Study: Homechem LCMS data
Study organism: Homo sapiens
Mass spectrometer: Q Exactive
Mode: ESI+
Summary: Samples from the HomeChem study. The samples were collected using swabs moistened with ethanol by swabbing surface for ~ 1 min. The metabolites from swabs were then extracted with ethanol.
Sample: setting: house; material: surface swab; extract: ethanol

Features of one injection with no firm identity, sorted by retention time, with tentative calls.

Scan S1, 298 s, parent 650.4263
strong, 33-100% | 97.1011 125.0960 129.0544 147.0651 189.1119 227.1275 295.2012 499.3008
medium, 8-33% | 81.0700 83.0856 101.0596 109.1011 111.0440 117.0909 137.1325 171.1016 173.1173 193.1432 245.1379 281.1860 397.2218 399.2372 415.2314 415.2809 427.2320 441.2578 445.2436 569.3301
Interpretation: Fragments with one fitting formula: 173.1173 C9H17O3+, 171.1016 C9H15O3+, 137.1325 C10H17+, 129.0544 C6H9O3+, 125.0960 C8H13O+, 117.0909 C6H13O2+, 111.0440 C6H7O2+, 109.1011 C8H13+, 101.0596 C5H9O2+, 97.1011 C7H13+, 83.0856 C6H11+, 81.0700 C6H9+. Formula: undetermined. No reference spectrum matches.

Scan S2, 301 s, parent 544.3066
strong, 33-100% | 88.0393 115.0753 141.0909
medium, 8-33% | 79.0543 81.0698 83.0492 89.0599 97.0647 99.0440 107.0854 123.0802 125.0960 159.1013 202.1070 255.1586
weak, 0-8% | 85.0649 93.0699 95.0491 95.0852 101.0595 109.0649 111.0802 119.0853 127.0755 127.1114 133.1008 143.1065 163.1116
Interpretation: Fragments with one fitting formula: 163.1116 C11H15O+, 143.1065 C8H15O2+, 141.0909 C8H13O2+, 133.1008 C10H13+, 127.0755 C7H11O2+, 125.0960 C8H13O+, 119.0853 C9H11+, 115.0753 C6H11O2+, 109.0649 C7H9O+, 107.0854 C8H11+, 101.0595 C5H9O2+, 99.0440 C5H7O2+, 97.0647 C6H9O+, 95.0852 C7H11+, 95.0491 C6H7O+, 93.0699 C7H9+, 89.0599 C4H9O2+, 88.0393 C3H6NO2+, 85.0649 C5H9O+, 83.0492 C5H7O+, 81.0698 C6H9+, 79.0543 C6H7+. Candidate ion formulas, none certain: C34H42NO5+ 0.32. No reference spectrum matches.

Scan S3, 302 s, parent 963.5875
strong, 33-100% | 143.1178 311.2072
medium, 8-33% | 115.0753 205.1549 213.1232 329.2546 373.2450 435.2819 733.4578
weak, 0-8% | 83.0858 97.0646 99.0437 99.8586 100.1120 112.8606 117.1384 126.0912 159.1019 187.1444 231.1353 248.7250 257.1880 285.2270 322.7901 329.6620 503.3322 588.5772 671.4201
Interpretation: Fragments with one fitting formula: 143.1178 C7H15N2O+, 126.0912 C7H12NO+, 115.0753 C6H11O2+, 100.1120 C6H14N+. Formula: undetermined. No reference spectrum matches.

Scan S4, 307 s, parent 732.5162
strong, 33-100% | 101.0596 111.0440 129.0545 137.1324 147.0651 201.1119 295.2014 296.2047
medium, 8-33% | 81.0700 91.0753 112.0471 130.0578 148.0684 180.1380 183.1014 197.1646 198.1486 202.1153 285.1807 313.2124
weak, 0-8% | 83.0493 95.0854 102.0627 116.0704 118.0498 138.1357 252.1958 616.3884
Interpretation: Fragments with one fitting formula: 137.1324 C10H17+, 129.0545 C6H9O3+, 118.0498 C4H8NO3+, 116.0704 C5H10NO2+, 111.0440 C6H7O2+, 101.0596 C5H9O2+, 95.0854 C7H11+, 91.0753 C4H11O2+, 83.0493 C5H7O+, 81.0700 C6H9+. Formula: undetermined. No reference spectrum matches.

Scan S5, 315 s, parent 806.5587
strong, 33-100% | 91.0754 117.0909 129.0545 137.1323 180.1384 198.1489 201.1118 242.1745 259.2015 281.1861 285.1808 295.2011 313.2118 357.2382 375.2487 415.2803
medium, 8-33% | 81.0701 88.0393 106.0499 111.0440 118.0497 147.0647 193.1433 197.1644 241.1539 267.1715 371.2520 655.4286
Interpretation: Fragments with one fitting formula: 137.1323 C10H17+, 129.0545 C6H9O3+, 118.0497 C4H8NO3+, 117.0909 C6H13O2+, 111.0440 C6H7O2+, 106.0499 C3H8NO3+, 91.0754 C4H11O2+, 88.0393 C3H6NO2+, 81.0701 C6H9+. Formula: undetermined. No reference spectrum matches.

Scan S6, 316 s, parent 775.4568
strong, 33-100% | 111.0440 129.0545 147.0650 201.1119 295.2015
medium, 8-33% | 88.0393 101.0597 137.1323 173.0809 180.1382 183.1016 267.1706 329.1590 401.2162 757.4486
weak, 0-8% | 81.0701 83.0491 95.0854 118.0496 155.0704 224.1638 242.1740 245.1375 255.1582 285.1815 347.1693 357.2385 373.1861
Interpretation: Fragments with one fitting formula: 155.0704 C8H11O3+, 137.1323 C10H17+, 129.0545 C6H9O3+, 118.0496 C4H8NO3+, 111.0440 C6H7O2+, 101.0597 C5H9O2+, 88.0393 C3H6NO2+, 83.0491 C5H7O+, 81.0701 C6H9+. Formula: undetermined. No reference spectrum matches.

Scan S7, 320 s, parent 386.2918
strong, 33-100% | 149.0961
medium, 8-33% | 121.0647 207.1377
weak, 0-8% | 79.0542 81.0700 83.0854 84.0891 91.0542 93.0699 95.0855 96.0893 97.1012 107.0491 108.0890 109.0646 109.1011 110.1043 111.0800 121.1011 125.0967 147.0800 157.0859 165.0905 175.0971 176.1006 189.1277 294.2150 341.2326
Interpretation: Fragments with one fitting formula: 149.0961 C10H13O+, 121.0647 C8H9O+, 109.1011 C8H13+, 83.0854 C6H11+. Formula: undetermined. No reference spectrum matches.

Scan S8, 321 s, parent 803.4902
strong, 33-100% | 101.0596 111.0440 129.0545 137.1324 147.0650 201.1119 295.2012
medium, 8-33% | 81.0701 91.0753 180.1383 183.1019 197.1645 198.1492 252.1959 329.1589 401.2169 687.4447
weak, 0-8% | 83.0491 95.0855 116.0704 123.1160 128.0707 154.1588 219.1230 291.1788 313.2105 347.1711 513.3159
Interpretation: Fragments with one fitting formula: 137.1324 C10H17+, 129.0545 C6H9O3+, 128.0707 C6H10NO2+, 116.0704 C5H10NO2+, 111.0440 C6H7O2+, 101.0596 C5H9O2+, 95.0855 C7H11+, 91.0753 C4H11O2+, 83.0491 C5H7O+, 81.0701 C6H9+. Formula: undetermined. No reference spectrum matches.
